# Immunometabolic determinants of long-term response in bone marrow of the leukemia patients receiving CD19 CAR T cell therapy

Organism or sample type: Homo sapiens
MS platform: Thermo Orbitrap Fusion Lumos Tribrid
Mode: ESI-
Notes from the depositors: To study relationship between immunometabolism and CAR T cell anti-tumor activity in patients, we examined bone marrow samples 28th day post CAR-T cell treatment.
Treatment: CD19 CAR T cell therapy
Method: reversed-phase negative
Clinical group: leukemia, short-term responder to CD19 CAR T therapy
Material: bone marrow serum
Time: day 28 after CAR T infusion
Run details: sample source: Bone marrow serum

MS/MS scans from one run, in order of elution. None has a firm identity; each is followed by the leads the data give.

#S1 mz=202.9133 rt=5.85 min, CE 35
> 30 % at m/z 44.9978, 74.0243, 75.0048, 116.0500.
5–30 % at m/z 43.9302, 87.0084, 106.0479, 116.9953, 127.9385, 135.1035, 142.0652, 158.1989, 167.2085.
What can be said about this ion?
Unassigned.

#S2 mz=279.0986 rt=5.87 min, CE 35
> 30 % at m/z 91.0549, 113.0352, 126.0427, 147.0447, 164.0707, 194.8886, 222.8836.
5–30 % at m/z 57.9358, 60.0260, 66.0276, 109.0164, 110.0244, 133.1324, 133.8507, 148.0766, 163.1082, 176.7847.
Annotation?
Ion C13H15N2O5-, likely [M-H]- of C13H16N2O5; structure open. Class: Carboxylic acids and derivatives.
Ranked candidates for C13H16N2O5 [M-H]-: Asp-Phe, NC(CC(=O)O)C(=O)NC(Cc1ccccc1)C(=O)O: 0.30 | beta-aspartyl-phenylalanine, NC(CC(=O)NC(Cc1ccccc1)C(=O)O)C(=O)O: 0.04 | other: 0.66
Peak assignments: m/z 91.0549 C7H7- | m/z 109.0164 C5H3NO2-• | m/z 110.0244 C5H4NO2- | m/z 113.0352 C4H5N2O2- | m/z 126.0427 C5H6N2O2-• | m/z 147.0447 C9H7O2- | m/z 148.0766 C9H10NO- | m/z 164.0707 C9H10NO2-

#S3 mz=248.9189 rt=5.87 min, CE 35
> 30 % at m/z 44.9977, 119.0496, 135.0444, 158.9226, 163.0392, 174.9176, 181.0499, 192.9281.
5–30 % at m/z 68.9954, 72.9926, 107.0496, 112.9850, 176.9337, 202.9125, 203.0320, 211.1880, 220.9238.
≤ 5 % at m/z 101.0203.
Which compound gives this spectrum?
Likely inorganic or metal-containing ion. A better scan would help confirm this.

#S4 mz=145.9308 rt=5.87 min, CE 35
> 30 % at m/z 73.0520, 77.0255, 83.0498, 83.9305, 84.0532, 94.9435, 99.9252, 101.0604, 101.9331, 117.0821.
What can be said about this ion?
Likely inorganic or metal-containing ion.

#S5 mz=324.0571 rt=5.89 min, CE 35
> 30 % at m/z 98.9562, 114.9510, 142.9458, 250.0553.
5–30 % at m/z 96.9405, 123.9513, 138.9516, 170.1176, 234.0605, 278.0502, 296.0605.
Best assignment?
Likely inorganic or metal-containing ion.

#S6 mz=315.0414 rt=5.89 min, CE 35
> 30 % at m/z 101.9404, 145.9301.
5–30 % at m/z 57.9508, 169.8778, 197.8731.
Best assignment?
Likely inorganic or metal-containing ion.

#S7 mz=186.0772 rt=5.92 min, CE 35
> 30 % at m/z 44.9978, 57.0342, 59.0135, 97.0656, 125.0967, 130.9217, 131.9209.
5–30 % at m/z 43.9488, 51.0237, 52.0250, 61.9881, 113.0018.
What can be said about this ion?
Ion formula probably C8H12NO4-. Some main peaks are unassigned, so the spectrum may be mixed.

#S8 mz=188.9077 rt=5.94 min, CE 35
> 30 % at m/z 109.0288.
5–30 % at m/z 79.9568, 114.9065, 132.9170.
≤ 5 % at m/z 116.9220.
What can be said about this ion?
Likely inorganic or metal-containing ion. A better scan would help confirm this. The spectrum may be mixed.
